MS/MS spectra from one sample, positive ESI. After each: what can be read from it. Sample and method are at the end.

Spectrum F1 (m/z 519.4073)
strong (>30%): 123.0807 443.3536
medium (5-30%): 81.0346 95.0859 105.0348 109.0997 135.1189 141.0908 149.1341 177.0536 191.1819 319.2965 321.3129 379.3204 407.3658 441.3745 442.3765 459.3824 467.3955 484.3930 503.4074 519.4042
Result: Ion formula probably C32H55O5+. (p = 0.58). Retention 15.2 min.
Annotated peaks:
- 81.0346: C5H5O+
- 95.0859: C7H11+
- 105.0348: C7H5O+
- 123.0807: C8H11O+
- 141.0908: C8H13O2+
- 379.3204: C24H43O3+
- 441.3745: C30H49O2+ loss of C2H6O3
- 443.3536: C29H47O3+ loss of C3H8O2
- 459.3824: C30H51O3+ loss of C2H4O2
- 519.4042: precursor

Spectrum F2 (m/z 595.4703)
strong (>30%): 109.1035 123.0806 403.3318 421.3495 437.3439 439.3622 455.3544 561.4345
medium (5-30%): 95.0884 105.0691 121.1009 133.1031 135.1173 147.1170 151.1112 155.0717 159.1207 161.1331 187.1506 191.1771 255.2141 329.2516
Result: By mass alone: 155.0717 C8H11O3+. Retention 15.3 min.

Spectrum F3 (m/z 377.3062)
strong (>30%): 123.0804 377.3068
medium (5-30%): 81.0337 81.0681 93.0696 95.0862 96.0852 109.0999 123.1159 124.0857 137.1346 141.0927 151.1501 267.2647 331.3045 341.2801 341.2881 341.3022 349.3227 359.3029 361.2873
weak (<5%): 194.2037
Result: The ion is C24H41O3+. This scan alone may not settle the call. (p = 0.95). Retention 15.3 min.
Annotated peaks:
- 81.0337: C5H5O+
- 93.0696: C7H9+
- 95.0862: C7H11+
- 123.0804: C8H11O+
- 377.3068: precursor

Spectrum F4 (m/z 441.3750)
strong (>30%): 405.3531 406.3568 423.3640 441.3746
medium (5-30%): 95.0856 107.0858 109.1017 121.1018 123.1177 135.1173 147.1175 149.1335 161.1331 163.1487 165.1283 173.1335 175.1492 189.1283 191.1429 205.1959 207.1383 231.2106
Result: Ion C30H49O2+, likely [M+H]+ of C30H48O2; structure open. (p = 0.83). Retention 15.4 min.
Annotated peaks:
- 95.0856: C7H11+
- 107.0858: C8H11+
- 109.1017: C8H13+
- 165.1283: C11H17O+
- 173.1335: C13H17+
- 189.1283: C13H17O+
- 191.1429: C13H19O+
- 205.1959: C15H25+
- 207.1383: C13H19O2+
- 231.2106: C17H27+
- 405.3531: C30H45+ loss of 2 H2O
- 423.3640: C30H47O+ loss of H2O
- 441.3746: precursor

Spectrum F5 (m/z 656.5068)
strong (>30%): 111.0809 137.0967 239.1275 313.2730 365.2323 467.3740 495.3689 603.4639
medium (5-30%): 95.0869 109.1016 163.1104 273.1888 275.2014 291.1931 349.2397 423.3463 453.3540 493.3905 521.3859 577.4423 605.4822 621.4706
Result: Ion C37H70NO8+, likely [M+NH4]+ of C37H66O8; structure open. (p = 0.74). Retention 15.4 min.
Chance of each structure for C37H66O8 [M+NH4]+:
- CCCCCCCCCCCCCCCC(=O)OCC(O)COC(=O)CC=CCC1C(O)CC(O)C1C=CC(O)CCCCC: 12%
- something else: 88%
Annotated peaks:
- 95.0869: C7H11+
- 109.1016: C8H13+
- 111.0809: C7H11O+
- 137.0967: C9H13O+
- 239.1275: C13H19O4+
- 275.2014: C18H27O2+
- 313.2730: C19H37O3+
- 349.2397: C21H33O4+
- 423.3463: C26H47O4+
- 467.3740: C28H51O5+
- 493.3905: C30H53O5+
- 495.3689: C29H51O6+
- 603.4639: C37H63O6+ loss of 2 H2O + NH3

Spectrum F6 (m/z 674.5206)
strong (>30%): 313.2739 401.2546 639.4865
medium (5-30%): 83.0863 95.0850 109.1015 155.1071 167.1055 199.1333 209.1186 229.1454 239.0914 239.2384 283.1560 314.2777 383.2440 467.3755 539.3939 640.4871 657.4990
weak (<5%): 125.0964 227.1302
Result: Ion formula probably C37H72NO9+. (p = 0.52). Retention 15.4 min.
Annotated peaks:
- 83.0863: C6H11+
- 95.0850: C7H11+
- 109.1015: C8H13+
- 125.0964: C8H13O+
- 155.1071: C9H15O2+
- 199.1333: C11H19O3+
- 209.1186: C12H17O3+
- 227.1302: C12H19O4+
- 229.1454: C12H21O4+
- 239.0914: C12H15O5+
- 239.2384: C16H31O+
- 283.1560: C15H23O5+
- 313.2739: C19H37O3+
- 401.2546: C21H37O7+
- 467.3755: C28H51O5+
- 639.4865: C37H67O8+ loss of H2O + NH3
- 657.4990: C37H69O9+ loss of NH3

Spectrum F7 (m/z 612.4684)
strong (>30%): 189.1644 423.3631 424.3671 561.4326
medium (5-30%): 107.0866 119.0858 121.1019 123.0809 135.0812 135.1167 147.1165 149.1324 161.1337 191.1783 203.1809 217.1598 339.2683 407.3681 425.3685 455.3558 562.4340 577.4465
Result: By mass alone: 119.0858 C9H11+, 107.0866 C8H11+. Retention 15.4 min.

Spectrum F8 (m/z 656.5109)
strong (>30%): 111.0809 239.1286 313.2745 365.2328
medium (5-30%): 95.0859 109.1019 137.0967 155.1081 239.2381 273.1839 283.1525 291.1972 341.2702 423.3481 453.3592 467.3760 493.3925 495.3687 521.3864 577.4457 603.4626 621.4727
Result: Ion C37H70NO8+, likely [M+NH4]+ of C37H66O8; structure open. (p = 0.74). Retention 15.4 min.
Chance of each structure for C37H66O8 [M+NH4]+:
- CCCCCCCCCCCCCCCC(=O)OCC(O)COC(=O)CC=CCC1C(O)CC(O)C1C=CC(O)CCCCC: 12%
- something else: 88%
Annotated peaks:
- 95.0859: C7H11+
- 109.1019: C8H13+
- 111.0809: C7H11O+
- 137.0967: C9H13O+
- 155.1081: C9H15O2+
- 239.1286: C13H19O4+
- 239.2381: C16H31O+
- 291.1972: C18H27O3+
- 313.2745: C19H37O3+
- 341.2702: C20H37O4+
- 423.3481: C26H47O4+
- 453.3592: C27H49O5+
- 467.3760: C28H51O5+
- 493.3925: C30H53O5+
- 495.3687: C29H51O6+
- 577.4457: C35H61O6+ loss of C2H9NO2
- 603.4626: C37H63O6+ loss of 2 H2O + NH3
- 621.4727: C37H65O7+ loss of H2O + NH3

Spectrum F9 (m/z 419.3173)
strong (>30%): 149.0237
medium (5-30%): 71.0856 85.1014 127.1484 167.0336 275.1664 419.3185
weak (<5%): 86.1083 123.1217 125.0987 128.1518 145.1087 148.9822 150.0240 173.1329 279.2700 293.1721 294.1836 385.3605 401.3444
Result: [M+H]+ of C26H42O4; a weak lead is Diisononyl phthalate, CC(C)CCCCCCOC(=O)c1ccccc1C(=O)OCCCCCCC(C)C or something close to it. (p = 0.55). Retention 15.5 min.
Chance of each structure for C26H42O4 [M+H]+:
- Diisononyl phthalate, CC(C)CCCCCCOC(=O)c1ccccc1C(=O)OCCCCCCC(C)C: 55%
- Bis(3,5,5-trimethylhexyl) phthalate, CC(CCOC(=O)c1ccccc1C(=O)OCCC(C)CC(C)(C)C)CC(C)(C)C: 8%
- something else: 37%
Annotated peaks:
- 71.0856: C5H11+
- 85.1014: C6H13+
- 127.1484: C9H19+
- 149.0237: C8H5O3+
- 167.0336: C8H7O4+
- 275.1664: C17H23O3+
- 419.3185: precursor

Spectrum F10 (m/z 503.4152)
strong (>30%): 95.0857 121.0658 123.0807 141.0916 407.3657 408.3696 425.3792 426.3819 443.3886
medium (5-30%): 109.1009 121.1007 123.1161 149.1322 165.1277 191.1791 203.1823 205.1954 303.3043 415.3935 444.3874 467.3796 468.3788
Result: Precursor loses H2O + NH3 to 468.3788. By mass alone: 121.0658 C8H9O+, 109.1009 C8H13+, 95.0857 C7H11+. Retention 15.6 min.

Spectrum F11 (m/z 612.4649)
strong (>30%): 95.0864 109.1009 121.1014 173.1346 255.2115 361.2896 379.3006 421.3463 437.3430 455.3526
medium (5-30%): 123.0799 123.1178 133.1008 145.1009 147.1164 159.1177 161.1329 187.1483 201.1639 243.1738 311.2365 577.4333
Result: Ion C38H62NO5+, likely [M+NH4]+ of C38H58O5; structure open. (p = 0.84). Retention 15.6 min.
Annotated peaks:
- 95.0864: C7H11+
- 109.1009: C8H13+
- 123.0799: C8H11O+
- 145.1009: C11H13+
- 187.1483: C14H19+
- 201.1639: C15H21+
- 243.1738: C17H23O+
- 255.2115: C19H27+
- 311.2365: C22H31O+
- 361.2896: C27H37+
- 379.3006: C27H39O+
- 421.3463: C30H45O+
- 437.3430: C30H45O2+
- 455.3526: C30H47O3+

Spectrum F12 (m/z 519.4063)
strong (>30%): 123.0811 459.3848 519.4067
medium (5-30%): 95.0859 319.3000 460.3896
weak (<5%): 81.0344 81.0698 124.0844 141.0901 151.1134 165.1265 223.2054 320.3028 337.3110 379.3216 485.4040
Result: Ion C32H55O5+, likely [M+H]+ of C32H54O5; structure open. (p = 0.77). Retention 15.6 min.
Annotated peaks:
- 81.0344: C5H5O+
- 95.0859: C7H11+
- 123.0811: C8H11O+
- 319.3000: C22H39O+
- 459.3848: C30H51O3+ loss of C2H4O2
- 519.4067: precursor

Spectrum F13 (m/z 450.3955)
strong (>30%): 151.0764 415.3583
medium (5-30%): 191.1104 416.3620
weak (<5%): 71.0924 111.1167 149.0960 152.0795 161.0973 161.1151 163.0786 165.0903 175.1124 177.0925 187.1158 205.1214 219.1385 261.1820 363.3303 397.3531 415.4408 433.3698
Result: Ion C28H52NO3+, likely [M+NH4]+ of C28H48O3; structure open. Likely class: Prenol lipids. (p = 0.88). Retention 15.7 min.
Annotated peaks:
- 151.0764: C9H11O2+
- 415.3583: C28H47O2+ loss of H2O + NH3
- 433.3698: C28H49O3+ loss of NH3

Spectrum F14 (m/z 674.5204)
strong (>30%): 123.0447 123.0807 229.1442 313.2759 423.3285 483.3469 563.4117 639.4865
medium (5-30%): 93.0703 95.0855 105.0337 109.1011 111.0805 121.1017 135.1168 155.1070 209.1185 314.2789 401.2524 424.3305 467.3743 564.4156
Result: Precursor loses H2O + NH3 to 639.4865. By mass alone: 109.1011 C8H13+, 95.0855 C7H11+, 93.0703 C7H9+. Retention 15.7 min.

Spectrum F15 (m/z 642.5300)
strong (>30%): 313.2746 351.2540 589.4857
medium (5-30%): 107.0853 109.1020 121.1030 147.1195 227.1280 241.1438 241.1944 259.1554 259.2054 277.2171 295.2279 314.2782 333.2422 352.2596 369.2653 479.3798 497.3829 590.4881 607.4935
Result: Ion formula probably C37H72NO7+. This scan alone may not settle the call. (p = 0.60). Retention 15.7 min.
Annotated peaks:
- 107.0853: C8H11+
- 109.1020: C8H13+
- 227.1280: C12H19O4+
- 241.1438: C13H21O4+
- 241.1944: C18H25+
- 259.1554: C13H23O5+
- 259.2054: C18H27O+
- 277.2171: C18H29O2+
- 295.2279: C18H31O3+
- 313.2746: C19H37O3+
- 333.2422: C21H33O3+
- 351.2540: C21H35O4+
- 369.2653: C21H37O5+
- 497.3829: C29H53O6+
- 589.4857: C37H65O5+ loss of 2 H2O + NH3
- 607.4935: C37H67O6+ loss of H2O + NH3

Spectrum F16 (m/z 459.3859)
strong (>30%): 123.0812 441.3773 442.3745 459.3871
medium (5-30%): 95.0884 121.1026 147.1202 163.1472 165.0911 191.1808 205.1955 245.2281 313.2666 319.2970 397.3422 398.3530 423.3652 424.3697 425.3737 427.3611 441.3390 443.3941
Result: Ion formula probably C30H51O3+. (p = 0.85). Retention 15.7 min.
Annotated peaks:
- 123.0812: C8H11O+
- 165.0911: C10H13O2+
- 191.1808: C14H23+
- 205.1955: C15H25+
- 245.2281: C18H29+
- 423.3652: C30H47O+ loss of 2 H2O
- 424.3697: C30H48O+•
- 427.3611: C29H47O2+ loss of CH4O
- 441.3773: C30H49O2+ loss of H2O
- 459.3871: precursor

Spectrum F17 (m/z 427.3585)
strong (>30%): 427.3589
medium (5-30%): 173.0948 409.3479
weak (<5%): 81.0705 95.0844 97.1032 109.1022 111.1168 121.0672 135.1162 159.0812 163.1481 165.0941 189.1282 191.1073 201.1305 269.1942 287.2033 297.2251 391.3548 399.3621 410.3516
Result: The ion is C29H47O2+. This scan alone may not settle the call. Retention 15.8 min.

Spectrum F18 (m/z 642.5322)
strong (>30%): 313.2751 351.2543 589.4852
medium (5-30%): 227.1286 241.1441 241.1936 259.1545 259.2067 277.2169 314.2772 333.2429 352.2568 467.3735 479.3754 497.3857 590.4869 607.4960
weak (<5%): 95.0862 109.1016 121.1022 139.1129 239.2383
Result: Ion C37H72NO7+, likely [M+NH4]+ of C37H68O7; structure open. This scan alone may not settle the call. (p = 0.86). Retention 15.8 min.
Annotated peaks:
- 109.1016: C8H13+
- 139.1129: C9H15O+
- 227.1286: C12H19O4+
- 239.2383: C16H31O+
- 241.1441: C13H21O4+
- 259.1545: C13H23O5+
- 259.2067: C18H27O+
- 277.2169: C18H29O2+
- 313.2751: C19H37O3+
- 333.2429: C21H33O3+
- 351.2543: C21H35O4+
- 467.3735: C28H51O5+
- 497.3857: C29H53O6+
- 589.4852: C37H65O5+ loss of 2 H2O + NH3
- 607.4960: C37H67O6+ loss of H2O + NH3

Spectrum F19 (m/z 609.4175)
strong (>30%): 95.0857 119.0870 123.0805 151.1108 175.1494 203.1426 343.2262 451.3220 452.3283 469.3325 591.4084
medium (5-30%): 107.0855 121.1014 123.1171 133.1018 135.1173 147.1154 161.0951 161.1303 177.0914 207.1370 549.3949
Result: Ion C38H57O6+, likely [M+H]+ of C38H56O6; structure open. (p = 0.82). Retention 15.8 min.
Annotated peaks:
- 95.0857: C7H11+
- 107.0855: C8H11+
- 119.0870: C9H11+
- 123.0805: C8H11O+
- 177.0914: C11H13O2+
- 203.1426: C14H19O+
- 343.2262: C22H31O3+
- 451.3220: C30H43O3+
- 452.3283: C30H44O3+•
- 469.3325: C30H45O4+
- 549.3949: C36H53O4+ loss of C2H4O2
- 591.4084: C38H55O5+ loss of H2O

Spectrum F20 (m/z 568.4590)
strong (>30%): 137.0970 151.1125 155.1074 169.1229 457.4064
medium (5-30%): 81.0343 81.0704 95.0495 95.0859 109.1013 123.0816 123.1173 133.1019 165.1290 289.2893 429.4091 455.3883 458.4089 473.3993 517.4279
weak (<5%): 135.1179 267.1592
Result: Ion formula probably C33H62NO6+. (p = 0.59). Retention 15.8 min.
Annotated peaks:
- 81.0343: C5H5O+
- 81.0704: C6H9+
- 95.0495: C6H7O+
- 95.0859: C7H11+
- 109.1013: C8H13+
- 123.0816: C8H11O+
- 137.0970: C9H13O+
- 151.1125: C10H15O+
- 155.1074: C9H15O2+
- 165.1290: C11H17O+
- 169.1229: C10H17O2+
- 267.1592: C15H23O4+
- 289.2893: C21H37+
- 429.4091: C30H53O+
- 455.3883: C31H51O2+
- 457.4064: C31H53O2+
- 473.3993: C31H53O3+ loss of C2H9NO3

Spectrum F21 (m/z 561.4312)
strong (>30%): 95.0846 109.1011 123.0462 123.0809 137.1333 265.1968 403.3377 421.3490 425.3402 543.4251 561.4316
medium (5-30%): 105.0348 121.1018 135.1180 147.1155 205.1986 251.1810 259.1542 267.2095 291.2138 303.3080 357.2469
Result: By mass alone: 137.1333 C10H17+, 109.1011 C8H13+. Retention 15.9 min.

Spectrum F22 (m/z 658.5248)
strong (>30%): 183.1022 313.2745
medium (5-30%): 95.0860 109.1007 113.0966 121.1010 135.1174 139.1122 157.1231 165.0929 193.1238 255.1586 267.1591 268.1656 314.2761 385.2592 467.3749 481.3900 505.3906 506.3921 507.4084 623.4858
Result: Ion formula probably C37H72NO8+. Retention 16.0 min.
Annotated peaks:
- 95.0860: C7H11+
- 109.1007: C8H13+
- 113.0966: C7H13O+
- 139.1122: C9H15O+
- 157.1231: C9H17O2+
- 183.1022: C10H15O3+
- 193.1238: C12H17O2+
- 255.1586: C14H23O4+
- 267.1591: C15H23O4+
- 313.2745: C19H37O3+
- 385.2592: C21H37O6+
- 467.3749: C28H51O5+
- 481.3900: C29H53O5+

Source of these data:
Source given for the study: eudicotyledons
MS platform: Maxis II q-TOF
Preparation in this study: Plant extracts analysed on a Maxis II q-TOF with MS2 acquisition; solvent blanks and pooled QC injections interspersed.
Study: Various plant parts
Keywords: Euphorbia, LC-MS
